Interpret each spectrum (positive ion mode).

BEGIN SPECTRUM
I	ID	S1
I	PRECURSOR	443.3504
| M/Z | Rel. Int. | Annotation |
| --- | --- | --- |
| 107.084 | 55 |  |
| 109.102 | 75 | C8H13+ |
| 119.087 | 62 |  |
| 147.116 | 53 |  |
| 149.133 | 90 | C11H17+ |
| 161.133 | 100 | C12H17+ |
| 173.135 | 64 |  |
| 175.147 | 87 | C13H19+ |
| 189.163 | 69 | C14H21+ |
| 407.327 | 66 |  |
END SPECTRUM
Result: C29H47O3+; most likely C29H46O3 as [M+H]+. No structure assigned. (p = 0.81). Observed at 300 s.

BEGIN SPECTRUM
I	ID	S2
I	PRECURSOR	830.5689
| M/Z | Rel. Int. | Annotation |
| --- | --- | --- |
| 146.981 | 30 |  |
| 184.074 | 100 | C5H15NO4P+ |
| 282.280 | 17 | C18H36NO+ |
| 625.518 | 14 |  |
| 645.480 | 26 | C36H70O7P+ |
| 646.496 | 12 |  |
| 647.497 | 22 |  |
| 648.501 | 25 |  |
| 771.492 | 32 | C45H72O8P+ (C3H9N lost) |
| 830.562 | 24 | precursor |
END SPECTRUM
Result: Best ion formula, uncertain: C48H81NO8P+. Likely class: Glycerophospholipids. (p = 0.74). Observed at 359 s.

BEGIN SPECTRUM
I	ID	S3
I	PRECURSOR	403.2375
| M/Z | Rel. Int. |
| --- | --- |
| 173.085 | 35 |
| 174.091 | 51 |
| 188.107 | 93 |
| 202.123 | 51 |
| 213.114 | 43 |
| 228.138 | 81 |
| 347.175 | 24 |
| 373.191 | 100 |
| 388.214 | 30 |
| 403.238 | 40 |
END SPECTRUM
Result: The ion at 202.123 would be the monomer if this is a proton-bound dimer. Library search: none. Formula candidates: C26H31N2O2+ 0.60. Top candidate: [M+H]+ of C26H30N2O2. Under C26H31N2O2+: fragment formulas: 373.191 C24H25N2O2+, 347.175 C22H23N2O2+, 228.138 C15H18NO+, 202.123 C13H16NO+, 188.107 C12H14NO+, 174.091 C11H12NO+. Precursor loses C4H8 to 347.175. Observed at 302 s.

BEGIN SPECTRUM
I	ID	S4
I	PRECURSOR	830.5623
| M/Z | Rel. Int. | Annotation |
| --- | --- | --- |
| 146.982 | 41 | C2H5NaO4P+ |
| 164.994 | 11 |  |
| 184.073 | 100 |  |
| 645.483 | 21 |  |
| 646.487 | 12 |  |
| 647.500 | 39 |  |
| 648.506 | 12 |  |
| 769.476 | 22 |  |
| 828.546 | 12 |  |
| 830.566 | 23 | precursor |
END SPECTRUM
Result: Ion formula C46H82NNaO8P+; adduct and structure open. Likely class: Glycerophospholipids. This scan alone may not settle the call. (p = 0.93). Observed at 336 s.

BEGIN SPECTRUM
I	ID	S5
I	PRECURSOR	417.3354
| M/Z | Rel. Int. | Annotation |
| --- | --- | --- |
| 81.069 | 6 | C6H9+ |
| 95.085 | 4 | C7H11+ |
| 109.066 | 10 |  |
| 123.118 | 4 |  |
| 137.059 | 100 | C8H9O2+ |
| 138.064 | 14 |  |
| 159.120 | 4 |  |
| 177.089 | 14 |  |
| 203.108 | 4 |  |
END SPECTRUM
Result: C27H45O3+; most likely C27H44O3 as [M+H]+. No structure assigned. (p = 0.80). Observed at 290 s.

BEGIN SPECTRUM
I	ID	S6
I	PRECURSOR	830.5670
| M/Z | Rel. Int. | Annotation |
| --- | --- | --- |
| 146.981 | 13 |  |
| 164.996 | 9 |  |
| 184.074 | 100 | C5H15NO4P+ |
| 626.518 | 11 |  |
| 647.497 | 28 |  |
| 648.501 | 14 |  |
| 771.494 | 18 | C45H72O8P+ (C3H9N lost) |
| 773.505 | 10 |  |
| 828.553 | 14 |  |
| 830.568 | 39 | precursor |
END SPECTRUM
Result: Best ion formula, uncertain: C48H81NO8P+. Likely class: Glycerophospholipids. (p = 0.74). Observed at 361 s.

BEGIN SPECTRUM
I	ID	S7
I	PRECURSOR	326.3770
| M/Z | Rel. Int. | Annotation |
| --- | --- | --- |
| 111.035 | 3 |  |
| 121.102 | 3 |  |
| 151.078 | 3 |  |
| 177.090 | 4 |  |
| 184.183 | 4 |  |
| 184.207 | 9 |  |
| 186.222 | 50 | C12H28N+ |
| 187.225 | 9 |  |
| 189.169 | 4 |  |
| 326.379 | 100 | precursor |
END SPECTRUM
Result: [M]+ of C22H48N; probably Didecyl-dimethylammonium, CCCCCCCCCC[N+](C)(C)CCCCCCCCCC or a near isomer. Likely class: Organonitrogen compounds. (p = 0.83). Observed at 325 s.
Chance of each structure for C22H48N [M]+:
  Didecyl-dimethylammonium, CCCCCCCCCC[N+](C)(C)CCCCCCCCCC (42%)
  none of these (58%)

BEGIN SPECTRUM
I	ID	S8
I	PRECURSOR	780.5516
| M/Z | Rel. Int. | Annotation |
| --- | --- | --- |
| 146.982 | 49 | C2H5NaO4P+ |
| 184.074 | 100 |  |
| 575.503 | 9 |  |
| 597.485 | 18 |  |
| 598.488 | 7 |  |
| 599.498 | 8 | C37H68NaO4+ |
| 721.477 | 14 | C39H71NaO8P+ (C3H9N lost) |
| 722.479 | 5 |  |
| 723.491 | 6 | C39H73NaO8P+ (C3H7N lost) |
| 780.549 | 17 | precursor |
END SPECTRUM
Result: Best ion formula, uncertain: C42H80NNaO8P+. (p = 0.62). Observed at 377 s.

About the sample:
Source: Mus musculus
Instrument: impact
Study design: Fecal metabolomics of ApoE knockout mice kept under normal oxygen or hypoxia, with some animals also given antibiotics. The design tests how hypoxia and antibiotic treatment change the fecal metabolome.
Genotype: ApoE knockout
Material: feces
Study: ApoE-Knockout Mice Hypoxia Antibiotics
